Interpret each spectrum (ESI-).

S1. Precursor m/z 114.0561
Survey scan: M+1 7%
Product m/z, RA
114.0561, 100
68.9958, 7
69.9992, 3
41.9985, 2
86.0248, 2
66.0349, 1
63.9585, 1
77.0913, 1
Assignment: Composition C5H8NO2-; not identified further. tR 355 s. Collision energy 77.

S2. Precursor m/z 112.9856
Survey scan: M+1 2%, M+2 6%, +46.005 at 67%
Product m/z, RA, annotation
68.9958, 100, CF3-
112.9856, 16, C2F3O2- (precursor)
85.0295, 5, 
40.0193, 3, 
Assignment: Likely Trifluoroacetic acid, O=C(O)C(F)(F)F (C2HF3O2, [M-H]-). (p = 0.82). tR 355 s. Collision energy 77.
Ranked candidates for C2HF3O2 [M-H]-: Trifluoroacetic acid, O=C(O)C(F)(F)F 82% | none of these 18%

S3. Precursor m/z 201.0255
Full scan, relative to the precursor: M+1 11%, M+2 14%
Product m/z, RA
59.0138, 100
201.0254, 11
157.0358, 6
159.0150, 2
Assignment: Formula candidates: C5H13O4S2- 0.12. tR 355 s. Collision energy 77.

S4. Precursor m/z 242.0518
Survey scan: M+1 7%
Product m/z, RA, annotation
61.9884, 100, 
128.0355, 70, C5H6NO3-
94.0154, 50, CH4NO4-
101.9666, 45, 
99.1085, 45, 
Assignment: Best ion formula, uncertain: C6H12NO9-. A better scan would help confirm this. (p = 0.76). tR 355 s. Collision energy 77.

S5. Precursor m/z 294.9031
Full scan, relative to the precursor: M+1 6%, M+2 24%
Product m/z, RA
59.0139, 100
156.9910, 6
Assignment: Probably not a sample metabolite as such: salt cluster ion, C4H6O8ClK2-. (p = 0.96). tR 356 s. Collision energy 77.

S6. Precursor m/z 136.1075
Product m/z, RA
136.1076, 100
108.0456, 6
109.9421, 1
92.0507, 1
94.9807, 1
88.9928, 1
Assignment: Unknown. tR 358 s. Collision energy 77.

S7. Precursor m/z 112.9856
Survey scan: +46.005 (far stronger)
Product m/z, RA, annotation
68.9958, 100, CF3-
112.9857, 13, C2F3O2- (precursor)
85.0296, 8, 
57.0347, 3, 
40.0193, 2, 
44.9983, 2, 
Assignment: Likely Trifluoroacetic acid, O=C(O)C(F)(F)F (C2HF3O2, [M-H]-). (p = 0.82). tR 359 s. Collision energy 77.
Ranked candidates for C2HF3O2 [M-H]-: Trifluoroacetic acid, O=C(O)C(F)(F)F 82% | none of these 18%

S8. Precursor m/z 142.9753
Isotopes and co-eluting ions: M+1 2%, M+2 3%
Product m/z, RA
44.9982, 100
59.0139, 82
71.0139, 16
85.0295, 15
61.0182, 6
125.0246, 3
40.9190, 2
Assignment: Probably not a sample metabolite as such: salt cluster ion, C3H4O4K-. (p = 0.97). tR 362 s. Collision energy 77.

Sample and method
Organism or sample type: Mus musculus
Acquired on: Thermo orbitrap exploris 240
Study design: Differentiated mouse brown adipocytes, control (empty vector) and MBC knockout, were traced with 13C-labelled branched-chain amino acids (Leu, Ile, Val) to follow carbon flux. Cells were collected at 2, 6 and 24 h after switching to the tracer medium, with unlabeled control cells.
Genotype: control (empty vector)
Time: 6 h
Material: differentiated brown adipocytes
Treatment: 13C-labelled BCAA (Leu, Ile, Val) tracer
Sample metadata: chromatography: HILIC; ACQUITY UPLC BEH Amide (100 × 2.1mm, 1.7um)
Title: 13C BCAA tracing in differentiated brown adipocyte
